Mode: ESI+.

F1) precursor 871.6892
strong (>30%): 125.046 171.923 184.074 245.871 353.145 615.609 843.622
Ion formula probably C49H96N2O8P+. RT 10.7 min. CE 30.

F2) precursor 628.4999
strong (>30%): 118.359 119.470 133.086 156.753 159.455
Ion formula probably C32H70NO10+. This scan alone may not settle the call. Some main peaks are unassigned, so the spectrum may be mixed. RT 10.7 min. CE 30.

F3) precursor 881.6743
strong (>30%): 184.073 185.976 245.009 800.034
Likely the lipid PC 42:5 (C50H90NO8P, [M+NH4]+). RT 10.7 min. CE 30.

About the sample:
Organism: Caenorhabditis elegans
Instrument: Thermo Orbitrap ID-X Tribrid
Sample: medium: NGM plates with OP50, 51 mM NaCl; time: day 1 adult; method: positive mode lipidomics, C18; material: whole worms (day 1 adults); genotype: wild type; chromatography: Reversed phase; Thermo Accucore Vanquish C18+ UHPLC (100 x 2.1mm, 1.5um)
Title: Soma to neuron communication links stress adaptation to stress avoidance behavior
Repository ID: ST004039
